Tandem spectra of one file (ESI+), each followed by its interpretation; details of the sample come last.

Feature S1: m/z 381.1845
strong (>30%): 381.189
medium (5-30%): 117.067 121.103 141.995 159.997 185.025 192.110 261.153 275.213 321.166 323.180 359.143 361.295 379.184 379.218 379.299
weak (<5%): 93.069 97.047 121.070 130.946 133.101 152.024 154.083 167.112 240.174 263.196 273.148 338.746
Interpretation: Low-mass fragments fit 133.101 C10H13+, 93.069 C7H9+. It comes off at 4.8 min.

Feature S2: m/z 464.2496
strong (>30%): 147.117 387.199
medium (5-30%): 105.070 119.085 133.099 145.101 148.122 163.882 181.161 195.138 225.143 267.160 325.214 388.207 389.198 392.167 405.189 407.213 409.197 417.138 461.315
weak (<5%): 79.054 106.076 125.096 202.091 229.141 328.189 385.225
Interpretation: Tentative composition C21H38NO10+. (p = 0.60). It comes off at 5.0 min.
Assigned peaks: 79.054 C6H7+; 105.070 C8H9+; 119.085 C9H11+; 125.096 C8H13O+; 145.101 C11H13+; 147.117 C11H15+; 195.138 C12H19O2+; 328.189 C20H26NO3+; 387.199 C19H31O8+ loss of C2H7NO2

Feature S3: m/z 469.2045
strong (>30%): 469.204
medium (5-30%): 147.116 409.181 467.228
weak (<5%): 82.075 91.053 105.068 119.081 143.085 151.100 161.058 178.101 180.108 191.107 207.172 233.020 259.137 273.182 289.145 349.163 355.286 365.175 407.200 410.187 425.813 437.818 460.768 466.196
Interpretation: Tentative composition C21H34NaO10+. A better scan would help confirm this. (p = 0.84). It comes off at 5.0 min.
Assigned peaks: 143.085 C11H11+; 147.116 C11H15+; 161.058 C8H10NaO2+; 191.107 C12H15O2+; 207.172 C12H24NaO+; 273.182 C16H26NaO2+; 365.175 C14H30NaO9+; 409.181 C19H30NaO8+ loss of C2H4O2; 469.204 C21H34NaO10+ (precursor)

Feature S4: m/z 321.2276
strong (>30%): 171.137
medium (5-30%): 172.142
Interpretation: Likely 2-[2-[2-(2-hydroxyethoxy)ethoxy]ethoxy]ethyl octanoate, CCCCCCCC(=O)OCCOCCOCCOCCO (C16H32O6, [M+H]+). Class: Fatty Acyls. (p = 0.81). It comes off at 4.9 min.
Assigned peaks: 171.137 C10H19O2+
Chance of each structure for C16H32O6 [M+H]+: 2-[2-[2-(2-hydroxyethoxy)ethoxy]ethoxy]ethyl octanoate, CCCCCCCC(=O)OCCOCCOCCOCCO (0.81); none of these (0.19)

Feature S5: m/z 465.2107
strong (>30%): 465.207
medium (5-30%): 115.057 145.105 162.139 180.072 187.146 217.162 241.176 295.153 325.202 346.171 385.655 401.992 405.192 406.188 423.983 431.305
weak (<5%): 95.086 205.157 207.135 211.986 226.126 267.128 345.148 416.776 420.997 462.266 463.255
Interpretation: Tentative composition C22H34NaO9+. A better scan would help confirm this. It comes off at 4.9 min.

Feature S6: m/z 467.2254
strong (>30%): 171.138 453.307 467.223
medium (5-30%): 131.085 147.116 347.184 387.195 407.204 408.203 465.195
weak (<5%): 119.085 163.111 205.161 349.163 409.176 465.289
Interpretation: Tentative composition C22H36NaO9+. A better scan would help confirm this. (p = 0.60). It comes off at 5.0 min.
Assigned peaks: 119.085 C9H11+; 131.085 C10H11+; 147.116 C11H15+; 163.111 C11H15O+; 171.138 C10H19O2+; 407.204 C20H32NaO7+ loss of C2H4O2; 467.223 C22H36NaO9+ (precursor)

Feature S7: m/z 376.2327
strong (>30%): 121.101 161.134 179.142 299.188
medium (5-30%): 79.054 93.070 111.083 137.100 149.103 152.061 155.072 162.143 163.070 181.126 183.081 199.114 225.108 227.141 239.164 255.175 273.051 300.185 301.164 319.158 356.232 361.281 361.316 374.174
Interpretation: Tentative composition C18H34NO7+. It comes off at 4.8 min.

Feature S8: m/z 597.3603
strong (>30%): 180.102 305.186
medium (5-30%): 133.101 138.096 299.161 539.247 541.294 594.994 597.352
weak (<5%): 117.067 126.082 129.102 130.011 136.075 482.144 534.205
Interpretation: Tentatively Stercobilinogen, CCC1C(=O)NC(Cc2[nH]c(Cc3[nH]c(CC4NC(=O)C(C)C4CC)c(C)c3CCC(=O)O)c(CCC(=O)O)c2C)C1C (C33H48N4O6, [M+H]+). A better scan would help confirm this. (p = 0.61). It comes off at 4.9 min.
Assigned peaks: 129.102 C6H13N2O+; 133.101 C10H13+; 136.075 C8H10NO+; 180.102 C10H14NO2+; 299.161 C14H23N2O5+; 305.186 C17H25N2O3+
Chance of each structure for C33H48N4O6 [M+H]+: Stercobilinogen, CCC1C(=O)NC(Cc2[nH]c(Cc3[nH]c(CC4NC(=O)C(C)C4CC)c(C)c3CCC(=O)O)c(CCC(=O)O)c2C)C1C (0.61); none of these (0.39)

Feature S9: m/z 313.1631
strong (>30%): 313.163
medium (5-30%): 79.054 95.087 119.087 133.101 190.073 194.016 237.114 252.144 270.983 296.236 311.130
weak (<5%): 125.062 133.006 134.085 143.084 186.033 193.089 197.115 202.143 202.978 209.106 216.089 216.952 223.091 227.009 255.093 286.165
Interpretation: Tentative composition C14H26NaO6+. A better scan would help confirm this. It comes off at 5.0 min.

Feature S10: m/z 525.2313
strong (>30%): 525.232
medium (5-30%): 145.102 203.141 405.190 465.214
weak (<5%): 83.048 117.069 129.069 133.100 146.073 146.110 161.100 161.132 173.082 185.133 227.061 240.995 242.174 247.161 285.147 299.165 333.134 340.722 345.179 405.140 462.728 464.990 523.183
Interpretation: Tentative composition C24H38NaO11+. A better scan would help confirm this. It comes off at 4.9 min.

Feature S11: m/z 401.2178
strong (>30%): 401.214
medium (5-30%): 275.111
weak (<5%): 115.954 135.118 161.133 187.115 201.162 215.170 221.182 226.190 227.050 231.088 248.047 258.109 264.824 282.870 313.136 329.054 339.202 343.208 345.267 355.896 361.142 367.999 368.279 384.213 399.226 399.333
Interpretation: Low-mass fragments fit 161.133 C12H17+. It comes off at 5.0 min.

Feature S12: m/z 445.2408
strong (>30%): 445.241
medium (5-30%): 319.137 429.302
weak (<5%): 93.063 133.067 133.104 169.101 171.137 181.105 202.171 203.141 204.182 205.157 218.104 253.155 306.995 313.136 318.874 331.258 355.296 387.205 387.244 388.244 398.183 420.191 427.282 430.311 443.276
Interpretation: Likely formula C20H38O9 ([M+Na]+, ion C20H38NaO9+). A better scan would help confirm this. (p = 0.90). It comes off at 5.1 min.
Assigned peaks: 169.101 C13H13+; 171.137 C10H19O2+; 445.241 C20H38NaO9+ (precursor)
Chance of each structure for C20H38O9 [M+Na]+: CCCCCCCC(=O)OCCOCCOCCOCCOCCOCC(=O)O (0.41); CCCCC(CC)C(=O)OCCOCCOCCOCCOCCOCC(=O)O (0.24); none of these (0.35)

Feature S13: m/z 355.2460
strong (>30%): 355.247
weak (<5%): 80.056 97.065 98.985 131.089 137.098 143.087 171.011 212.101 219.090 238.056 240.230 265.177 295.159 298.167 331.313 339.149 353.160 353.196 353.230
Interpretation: The ion is C18H36NaO5+. Another ion of the same compound would help confirm this. It comes off at 4.9 min.

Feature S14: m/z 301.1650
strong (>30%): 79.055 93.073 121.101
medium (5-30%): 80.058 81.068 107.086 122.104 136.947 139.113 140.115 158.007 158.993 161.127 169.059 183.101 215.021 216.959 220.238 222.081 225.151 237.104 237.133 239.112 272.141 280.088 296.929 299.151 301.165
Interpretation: Likely formula C15H24O6 ([M+H]+, ion C15H25O6+). (p = 0.81). It comes off at 4.7 min.
Assigned peaks: 79.055 C6H7+; 107.086 C8H11+; 121.101 C9H13+; 183.101 C10H15O3+; 237.133 C10H21O6+ loss of C5H4; 301.165 C15H25O6+ (precursor)

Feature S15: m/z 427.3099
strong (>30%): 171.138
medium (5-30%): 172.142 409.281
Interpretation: Tentative formulas, best first: C22H43N4O2S+ (45% of fragment height). Low-mass fragments fit 171.138 C10H19O2+. It comes off at 5.0 min.

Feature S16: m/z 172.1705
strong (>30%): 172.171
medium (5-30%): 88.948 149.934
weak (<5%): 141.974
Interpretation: Tentative composition C10H22NO+. A better scan would help confirm this. It comes off at 4.7 min.

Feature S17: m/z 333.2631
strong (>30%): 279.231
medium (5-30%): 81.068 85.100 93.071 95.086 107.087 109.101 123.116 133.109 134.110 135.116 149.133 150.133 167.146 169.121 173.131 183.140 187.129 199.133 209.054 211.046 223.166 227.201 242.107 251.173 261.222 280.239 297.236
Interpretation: Tentative composition C18H37O5+. Class: Fatty Acyls. (p = 0.60). It comes off at 4.9 min.
Assigned peaks: 85.100 C6H13+; 95.086 C7H11+; 109.101 C8H13+; 123.116 C9H15+; 135.116 C10H15+; 169.121 C10H17O2+; 227.201 C14H27O2+; 261.222 C18H29O+ loss of H8O4; 279.231 C18H31O2+ loss of 3 H2O

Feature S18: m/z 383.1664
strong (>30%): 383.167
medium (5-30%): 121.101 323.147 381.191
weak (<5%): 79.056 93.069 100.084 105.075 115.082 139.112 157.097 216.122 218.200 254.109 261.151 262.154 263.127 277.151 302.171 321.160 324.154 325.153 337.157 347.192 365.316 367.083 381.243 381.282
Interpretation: Likely formula C17H28O8 ([M+Na]+, ion C17H28NaO8+). Class: Carboxylic acids and derivatives. (p = 0.95). It comes off at 4.7 min.
Assigned peaks: 93.069 C7H9+; 121.101 C9H13+; 139.112 C9H15O+; 263.127 C15H19O4+; 323.147 C15H24NaO6+ loss of C2H4O2; 383.167 C17H28NaO8+ (precursor)
Chance of each structure for C17H28O8 [M+Na]+: 4,6,8-triacetyloxynonan-2-yl acetate, CC(=O)OC(C)CC(CC(CC(C)OC(C)=O)OC(C)=O)OC(C)=O (0.30); [5-acetyloxy-3,3-bis(2-acetyloxyethyl)pentyl] acetate, CC(=O)OCCC(CCOC(C)=O)(CCOC(C)=O)CCOC(C)=O (0.20); [(2R,3R,4R,5S)-3,4,5-triacetyloxynonan-2-yl] acetate, CCCCC(OC(C)=O)C(OC(C)=O)C(OC(C)=O)C(C)OC(C)=O (0.07); [(2S,3S,4R)-2,3,4-triacetyloxynonyl] acetate, CCCCCC(OC(C)=O)C(OC(C)=O)C(COC(C)=O)OC(C)=O (0.04); none of these (0.39)

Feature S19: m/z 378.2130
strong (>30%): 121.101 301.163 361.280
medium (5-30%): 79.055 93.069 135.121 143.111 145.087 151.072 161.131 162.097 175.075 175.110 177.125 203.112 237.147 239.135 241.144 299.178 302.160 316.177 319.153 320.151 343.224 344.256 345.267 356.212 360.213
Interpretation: Tentative composition C17H32NO8+. A better scan would help confirm this. (p = 0.78). It comes off at 4.7 min.
Assigned peaks: 79.055 C6H7+; 93.069 C7H9+; 121.101 C9H13+; 161.131 C12H17+; 175.075 C11H11O2+; 237.147 C14H21O3+; 241.144 C13H21O4+; 301.163 C15H25O6+ loss of C2H7NO2; 302.160 C14H24NO6+ loss of C3H8O2; 316.177 C15H26NO6+ loss of C2H6O2

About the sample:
Organism: Homo sapiens
Acquired on: maXis
Study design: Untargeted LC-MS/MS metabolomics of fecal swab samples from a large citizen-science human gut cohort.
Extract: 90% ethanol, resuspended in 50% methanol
Clinical group: unhealthy (not otherwise specified)
Material: feces
Dataset: AmericanGut3K dataset
Repository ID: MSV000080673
